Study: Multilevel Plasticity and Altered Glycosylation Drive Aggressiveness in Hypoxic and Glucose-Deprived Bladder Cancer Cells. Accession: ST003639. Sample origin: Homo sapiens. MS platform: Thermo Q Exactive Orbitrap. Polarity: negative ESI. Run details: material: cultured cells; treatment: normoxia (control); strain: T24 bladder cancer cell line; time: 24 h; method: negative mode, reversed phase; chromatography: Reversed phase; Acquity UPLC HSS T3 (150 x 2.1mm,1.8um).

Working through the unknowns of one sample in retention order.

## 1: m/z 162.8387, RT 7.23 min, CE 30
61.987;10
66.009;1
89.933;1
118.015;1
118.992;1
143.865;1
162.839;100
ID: Likely inorganic or metal-containing ion.

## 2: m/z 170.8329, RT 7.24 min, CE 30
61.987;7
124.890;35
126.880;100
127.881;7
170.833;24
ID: Likely inorganic or metal-containing ion. The spectrum may be mixed.

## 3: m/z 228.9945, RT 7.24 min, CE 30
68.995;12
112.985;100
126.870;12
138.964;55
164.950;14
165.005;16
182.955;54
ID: Ion formula C4H3F6O4-; adduct and structure open. Much of the strong signal is not assigned to this ion.

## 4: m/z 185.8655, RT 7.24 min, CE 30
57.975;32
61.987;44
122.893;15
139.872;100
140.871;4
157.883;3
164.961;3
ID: Likely inorganic or metal-containing ion.

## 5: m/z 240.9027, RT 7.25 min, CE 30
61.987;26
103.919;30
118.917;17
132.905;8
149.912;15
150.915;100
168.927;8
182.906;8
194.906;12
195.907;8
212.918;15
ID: Likely inorganic or metal-containing ion. The spectrum may be mixed.

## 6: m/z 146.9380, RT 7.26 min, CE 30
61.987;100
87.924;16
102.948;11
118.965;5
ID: Likely inorganic or metal-containing ion. A better scan would help confirm this. The spectrum may be mixed.

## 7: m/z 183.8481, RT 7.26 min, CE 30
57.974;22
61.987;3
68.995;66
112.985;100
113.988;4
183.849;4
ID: Likely inorganic or metal-containing ion.

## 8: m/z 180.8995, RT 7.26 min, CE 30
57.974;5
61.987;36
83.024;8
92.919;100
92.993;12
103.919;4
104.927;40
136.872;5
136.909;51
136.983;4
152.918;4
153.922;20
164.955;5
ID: Likely inorganic or metal-containing ion. The spectrum may be mixed.

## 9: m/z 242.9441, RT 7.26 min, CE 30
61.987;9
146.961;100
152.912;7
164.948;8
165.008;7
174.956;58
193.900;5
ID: Likely inorganic or metal-containing ion.

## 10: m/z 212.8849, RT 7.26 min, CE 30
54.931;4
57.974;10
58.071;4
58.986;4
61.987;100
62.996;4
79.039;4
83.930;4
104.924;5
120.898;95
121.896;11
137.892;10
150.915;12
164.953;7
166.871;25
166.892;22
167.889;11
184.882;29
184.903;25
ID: Likely inorganic or metal-containing ion.

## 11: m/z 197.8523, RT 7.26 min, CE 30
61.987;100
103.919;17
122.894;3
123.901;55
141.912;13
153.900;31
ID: Likely inorganic or metal-containing ion. The spectrum may be mixed.

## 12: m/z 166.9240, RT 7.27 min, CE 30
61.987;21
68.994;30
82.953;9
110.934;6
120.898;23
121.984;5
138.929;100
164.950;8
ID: Likely inorganic or metal-containing ion.

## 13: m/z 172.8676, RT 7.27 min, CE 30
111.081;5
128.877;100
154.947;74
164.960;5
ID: Likely inorganic or metal-containing ion. A better scan would help confirm this. The spectrum may be mixed.

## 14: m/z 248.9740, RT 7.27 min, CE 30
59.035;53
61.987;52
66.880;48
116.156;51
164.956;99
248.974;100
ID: Likely inorganic or metal-containing ion.

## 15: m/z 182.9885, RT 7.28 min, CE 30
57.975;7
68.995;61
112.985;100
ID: Tentative composition C3HF6O2-. This ion alone may not settle the call.
